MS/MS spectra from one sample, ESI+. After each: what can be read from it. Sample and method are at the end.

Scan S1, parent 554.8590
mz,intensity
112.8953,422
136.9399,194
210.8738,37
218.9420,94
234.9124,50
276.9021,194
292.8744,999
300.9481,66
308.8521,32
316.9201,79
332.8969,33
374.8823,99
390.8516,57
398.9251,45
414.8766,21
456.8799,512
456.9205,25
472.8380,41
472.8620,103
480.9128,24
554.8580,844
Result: Likely inorganic or metal-containing ion. (p = 0.80). Retention 0.4 min.

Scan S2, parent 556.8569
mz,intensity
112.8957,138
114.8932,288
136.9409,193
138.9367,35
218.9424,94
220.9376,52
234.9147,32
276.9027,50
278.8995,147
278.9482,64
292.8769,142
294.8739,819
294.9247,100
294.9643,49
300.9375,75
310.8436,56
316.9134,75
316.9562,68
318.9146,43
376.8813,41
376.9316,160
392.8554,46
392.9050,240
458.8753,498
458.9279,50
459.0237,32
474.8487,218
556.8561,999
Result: Likely inorganic or metal-containing ion. (p = 0.80). Retention 0.4 min.

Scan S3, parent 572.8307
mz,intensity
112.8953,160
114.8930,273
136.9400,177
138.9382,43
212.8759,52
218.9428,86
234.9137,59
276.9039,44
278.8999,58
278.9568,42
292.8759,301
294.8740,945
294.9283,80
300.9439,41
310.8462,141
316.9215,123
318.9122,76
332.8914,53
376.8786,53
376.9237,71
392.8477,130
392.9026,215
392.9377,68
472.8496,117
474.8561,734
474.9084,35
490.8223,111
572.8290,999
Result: Likely inorganic or metal-containing ion. (p = 0.80). Retention 0.4 min.

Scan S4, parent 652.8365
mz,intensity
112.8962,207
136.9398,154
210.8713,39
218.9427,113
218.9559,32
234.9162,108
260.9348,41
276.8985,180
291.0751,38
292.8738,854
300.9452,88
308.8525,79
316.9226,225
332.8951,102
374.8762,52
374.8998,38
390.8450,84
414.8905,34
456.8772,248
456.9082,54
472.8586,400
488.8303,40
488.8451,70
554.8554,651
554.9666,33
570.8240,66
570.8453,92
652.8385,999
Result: Likely inorganic or metal-containing ion. (p = 0.80). Retention 0.4 min.

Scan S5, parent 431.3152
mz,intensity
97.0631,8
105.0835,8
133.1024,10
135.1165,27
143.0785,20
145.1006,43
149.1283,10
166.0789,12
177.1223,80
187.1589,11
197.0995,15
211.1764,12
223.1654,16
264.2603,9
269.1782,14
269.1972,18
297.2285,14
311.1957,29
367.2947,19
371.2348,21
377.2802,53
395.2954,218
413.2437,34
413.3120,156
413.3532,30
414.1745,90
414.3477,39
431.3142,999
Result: Ion formula C27H43O4+; adduct and structure open. Retention 0.8 min.

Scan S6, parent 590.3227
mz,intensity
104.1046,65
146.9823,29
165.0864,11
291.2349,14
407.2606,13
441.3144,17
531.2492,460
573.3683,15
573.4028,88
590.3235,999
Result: Likely the lipid LPC 22:6 (C30H50NO7P, [M+Na]+). (p = 0.74). Retention 1.3 min.
Assigned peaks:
590.3235: C30H50NNaO7P+ precursor
531.2492: C27H41NaO7P+
146.9823: C2H5NaO4P+

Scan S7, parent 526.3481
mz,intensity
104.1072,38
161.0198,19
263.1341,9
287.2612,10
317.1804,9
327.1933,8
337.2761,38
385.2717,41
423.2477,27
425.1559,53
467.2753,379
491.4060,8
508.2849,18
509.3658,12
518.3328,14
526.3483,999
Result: Precursor loses C3H9N to 467.2753. Small ions: 104.1072 C5H14NO+. Formula: undetermined. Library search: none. Retention 1.4 min.

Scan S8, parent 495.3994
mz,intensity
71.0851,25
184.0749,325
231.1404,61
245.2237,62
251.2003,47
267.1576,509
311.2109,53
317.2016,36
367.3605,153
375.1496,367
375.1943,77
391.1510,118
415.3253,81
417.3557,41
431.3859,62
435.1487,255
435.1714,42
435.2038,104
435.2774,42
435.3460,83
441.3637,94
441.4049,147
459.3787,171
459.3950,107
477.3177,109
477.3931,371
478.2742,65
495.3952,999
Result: Precursor loses 2 H2O to 459.3787, CH2O2 + H2O to 431.3859. Formula: undetermined. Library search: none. Retention 1.5 min.

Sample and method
Source: Homo sapiens
Run details: material: plasma
Dataset: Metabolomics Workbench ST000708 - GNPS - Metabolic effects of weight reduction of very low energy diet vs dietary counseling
